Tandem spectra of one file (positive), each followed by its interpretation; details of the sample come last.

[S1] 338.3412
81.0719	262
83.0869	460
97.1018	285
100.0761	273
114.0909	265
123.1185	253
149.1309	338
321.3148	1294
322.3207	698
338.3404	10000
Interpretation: Mass differences fit NH3 to 321.3148. Fragment formulas: 321.3148 C22H41O+, 97.1018 C7H13+. C22H44NO+; most likely C22H43NO as [M+H]+. No structure assigned. Class: Fatty Acyls. Retention time: 11.5 min.

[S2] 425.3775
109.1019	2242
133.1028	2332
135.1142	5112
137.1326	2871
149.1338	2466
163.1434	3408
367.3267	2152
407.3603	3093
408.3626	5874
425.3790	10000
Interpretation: Fragment formulas: 137.1326 C10H17+, 109.1019 C8H13+. Ion formula probably C30H49O+. Much of the strong signal is not assigned to this ion. Retention time: 10.9 min.

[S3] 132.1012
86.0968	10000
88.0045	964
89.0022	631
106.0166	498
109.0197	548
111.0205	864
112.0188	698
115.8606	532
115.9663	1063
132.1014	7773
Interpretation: Mass differences fit CH2O2 to 86.0968. [M+H]+ of C6H13NO2; a weak lead is Leucine, CC(C)CC(N)C(=O)O or something close to it. A better scan would help confirm this. Retention time: 10.3 min.
Ranked candidates for C6H13NO2 [M+H]+: Leucine, CC(C)CC(N)C(=O)O, p=58% | Isoleucine, CCC(C)C(N)C(=O)O, p=8% | something else, p=34%

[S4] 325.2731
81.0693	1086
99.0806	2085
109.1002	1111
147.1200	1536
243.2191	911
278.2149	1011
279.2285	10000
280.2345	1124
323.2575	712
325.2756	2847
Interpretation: Composition C20H37O3+; not identified further. A better scan would help confirm this. Much of the strong signal is not assigned to this ion. Retention time: 10.1 min.

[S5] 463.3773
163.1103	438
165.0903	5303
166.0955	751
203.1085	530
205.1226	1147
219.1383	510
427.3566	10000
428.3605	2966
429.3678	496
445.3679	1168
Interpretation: Mass differences fit H2O to 445.3679, 2 H2O to 427.3566. [M+H]+ of C29H50O4; a weak lead is Cc1c(C)c2c(c(C)c1O)CCC(C)(CCCC(C)CCCC(C)(O)CCCC(C)(C)O)O2 or something close to it. Class: Prenol lipids. Retention time: 10.1 min.
Ranked candidates for C29H50O4 [M+H]+: Cc1c(C)c2c(c(C)c1O)CCC(C)(CCCC(C)CCCC(C)(O)CCCC(C)(C)O)O2, p=37% | CC1=C(C)C(=O)C(CCC(C)(O)CCCC(C)CCCC(C)CCCC(C)(C)O)=C(C)C1=O, p=10% | Cc1c(C)c2c(c(C)c1O)CCC(C)(CCCC(C)CC(O)CC(C)CCCC(C)(C)O)O2, p=9% | Cc1c(C)c2c(c(C)c1O)CC(O)C(C)(CCCC(C)CCCC(C)CCCC(C)CO)O2 (in silico), p=4% | something else, p=40%

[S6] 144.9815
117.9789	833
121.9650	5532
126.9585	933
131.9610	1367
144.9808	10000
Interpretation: Likely inorganic or metal-containing ion. Retention time: 10.2 min.

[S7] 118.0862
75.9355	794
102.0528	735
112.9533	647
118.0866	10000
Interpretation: Composition C5H12NO2+; not identified further. Retention time: 10.7 min.

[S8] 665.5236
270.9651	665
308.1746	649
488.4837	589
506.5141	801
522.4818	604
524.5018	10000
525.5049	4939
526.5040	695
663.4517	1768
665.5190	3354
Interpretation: Tentatively the lipid PE-Cer 33:0;O3 (C35H73N2O7P, [M+H]+). A better scan would help confirm this. Retention time: 11.0 min.

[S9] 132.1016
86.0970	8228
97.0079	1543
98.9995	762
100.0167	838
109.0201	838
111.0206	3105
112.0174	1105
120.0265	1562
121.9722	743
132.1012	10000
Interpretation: Mass differences fit CH2O2 to 86.0970. [M+H]+ of C6H13NO2; a weak lead is Leucine, CC(C)CC(N)C(=O)O or something close to it. Retention time: 10.8 min.

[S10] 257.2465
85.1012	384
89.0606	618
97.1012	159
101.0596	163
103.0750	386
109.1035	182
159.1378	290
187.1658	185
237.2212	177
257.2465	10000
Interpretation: Fragments: 159.1378 C9H19O2+, 103.0750 C5H11O2+, 85.1012 C6H13+. Composition C16H33O2+; not identified further. Retention time: 10.3 min.

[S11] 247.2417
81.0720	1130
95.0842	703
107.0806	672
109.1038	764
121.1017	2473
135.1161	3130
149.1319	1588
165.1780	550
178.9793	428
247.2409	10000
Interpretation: Ion formula probably C18H31+. A better scan would help confirm this. Retention time: 9.8 min.

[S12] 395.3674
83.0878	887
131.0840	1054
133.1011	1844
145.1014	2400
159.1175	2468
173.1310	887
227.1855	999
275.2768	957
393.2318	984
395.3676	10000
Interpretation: Fragments: 145.1014 C11H13+, 133.1011 C10H13+. Ion formula probably C29H47+. Retention time: 11.5 min.

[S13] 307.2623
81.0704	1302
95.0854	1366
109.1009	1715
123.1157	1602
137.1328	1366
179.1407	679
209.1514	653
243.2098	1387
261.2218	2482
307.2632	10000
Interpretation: Likely the lipid FA 18:3 ethyl ester (C20H34O2, [M+H]+). Retention time: 11.1 min.

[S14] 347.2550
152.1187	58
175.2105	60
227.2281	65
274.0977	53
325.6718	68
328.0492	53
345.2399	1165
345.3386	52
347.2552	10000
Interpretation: Ion formula probably C20H36NaO3+. A better scan would help confirm this. Retention time: 10.1 min.

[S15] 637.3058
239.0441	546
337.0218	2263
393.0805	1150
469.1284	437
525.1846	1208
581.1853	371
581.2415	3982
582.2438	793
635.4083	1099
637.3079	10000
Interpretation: Mass differences fit C4H8 to 581.2415. Retention time: 10.2 min.

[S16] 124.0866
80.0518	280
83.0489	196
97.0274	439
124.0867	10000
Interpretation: Ion formula probably C6H10N3+. Retention time: 11.1 min.

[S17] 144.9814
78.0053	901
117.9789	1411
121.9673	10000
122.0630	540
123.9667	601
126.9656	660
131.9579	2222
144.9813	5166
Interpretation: Likely inorganic or metal-containing ion. Retention time: 10.7 min.

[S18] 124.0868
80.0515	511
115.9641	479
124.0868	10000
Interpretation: Composition C6H10N3+; not identified further. A better scan would help confirm this. Retention time: 10.6 min.

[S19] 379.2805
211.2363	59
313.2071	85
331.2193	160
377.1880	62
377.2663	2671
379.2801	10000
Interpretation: Ion formula probably C21H40NaO4+. A better scan would help confirm this. Retention time: 10.3 min.

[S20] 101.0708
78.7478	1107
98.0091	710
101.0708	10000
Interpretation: Ion formula probably C4H9N2O+. A better scan would help confirm this. Retention time: 11.3 min.

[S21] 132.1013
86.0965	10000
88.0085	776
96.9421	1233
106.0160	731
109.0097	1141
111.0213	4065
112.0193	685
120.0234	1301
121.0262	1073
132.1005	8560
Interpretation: Mass differences fit CH2O2 to 86.0965. [M+H]+ of C6H13NO2; a weak lead is Leucine, CC(C)CC(N)C(=O)O or something close to it. Retention time: 11.3 min.
Ranked candidates for C6H13NO2 [M+H]+: Leucine, CC(C)CC(N)C(=O)O, p=61% | Isoleucine, CCC(C)C(N)C(=O)O, p=8% | something else, p=31%

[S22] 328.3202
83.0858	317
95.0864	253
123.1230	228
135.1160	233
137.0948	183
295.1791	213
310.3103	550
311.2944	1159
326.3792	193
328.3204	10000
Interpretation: Mass differences fit NH3 to 311.2944, H2O to 310.3103. Main product ions: 311.2944 C20H39O2+, 310.3103 C20H40NO+. [M+H]+ of C20H41NO2; a weak lead is NAE 18:0, CCCCCCCCCCCCCCCCCC(=O)NCCO or something close to it. Retention time: 9.9 min.

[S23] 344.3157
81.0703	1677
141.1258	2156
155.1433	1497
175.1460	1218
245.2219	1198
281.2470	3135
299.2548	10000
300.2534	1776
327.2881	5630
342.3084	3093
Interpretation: Mass differences fit NH3 to 327.2881. Fragment formulas: 327.2881 C20H39O3+, 300.2534 C17H34NO3+, 281.2470 C18H33O2+. C20H42NO3+; most likely C20H38O3 as [M+NH4]+. No structure assigned. Much of the strong signal is not assigned to this ion. Retention time: 10.6 min.

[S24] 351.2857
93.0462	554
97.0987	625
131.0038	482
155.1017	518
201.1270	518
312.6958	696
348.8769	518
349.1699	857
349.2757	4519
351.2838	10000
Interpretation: Composition C20H40NaO3+; not identified further. This ion alone may not settle the call. Retention time: 10.4 min.

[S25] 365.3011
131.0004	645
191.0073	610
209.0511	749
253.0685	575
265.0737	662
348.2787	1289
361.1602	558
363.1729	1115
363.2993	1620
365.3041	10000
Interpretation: Ion formula probably C21H42NaO3+. A better scan would help confirm this. Retention time: 10.4 min.

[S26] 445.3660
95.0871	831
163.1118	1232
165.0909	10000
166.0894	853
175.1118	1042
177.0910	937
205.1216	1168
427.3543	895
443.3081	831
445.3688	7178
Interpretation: Peaks explained: 205.1216 C13H17O2+, 175.1118 C12H15O+, 165.0909 C10H13O2+, 163.1118 C11H15O+. C29H49O3+; most likely C29H48O3 as [M+H]+. No structure assigned. Class: Prenol lipids. Retention time: 10.3 min.
Ranked candidates for C29H48O3 [M+H]+: Cc1c(C)c2c(c(C)c1O)CC(=O)C(C)(CCCC(C)CCCC(C)CCCC(C)C)O2, p=7% | Cc1c(C)c2c(c(C)c1O)CCC(C)(CCCC(C)CCCC(C)CCCC1(C)CO1)O2 (in silico), p=4% | something else, p=89%

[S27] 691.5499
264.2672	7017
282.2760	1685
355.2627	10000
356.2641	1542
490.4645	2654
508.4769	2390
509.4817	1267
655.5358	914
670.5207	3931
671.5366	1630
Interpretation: Ion formula probably C42H75O7+. A better scan would help confirm this. Much of the strong signal is not assigned to this ion. Retention time: 11.5 min.

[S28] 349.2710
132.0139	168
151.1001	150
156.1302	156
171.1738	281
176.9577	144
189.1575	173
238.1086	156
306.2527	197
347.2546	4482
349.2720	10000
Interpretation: Ion formula probably C20H38NaO3+. This ion alone may not settle the call. Retention time: 10.5 min.

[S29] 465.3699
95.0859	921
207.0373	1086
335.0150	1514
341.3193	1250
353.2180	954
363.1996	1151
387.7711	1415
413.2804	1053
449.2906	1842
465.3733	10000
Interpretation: By mass alone: 95.0859 C7H11+. Retention time: 11.0 min.

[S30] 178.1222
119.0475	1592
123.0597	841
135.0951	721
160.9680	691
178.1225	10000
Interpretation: Ion formula probably C11H16NO+. Retention time: 11.4 min.

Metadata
Organism: Mus musculus
MS platform: maXis
Method: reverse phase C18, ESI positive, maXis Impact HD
Genotype: wild type
Time: 6 months
Antibiotics: none
Treatment: high-fat diet
Extract: ethanol-water (9:1)
Material: feces
Strain: C57Bl/6
Health: NASH, obesity
Dataset: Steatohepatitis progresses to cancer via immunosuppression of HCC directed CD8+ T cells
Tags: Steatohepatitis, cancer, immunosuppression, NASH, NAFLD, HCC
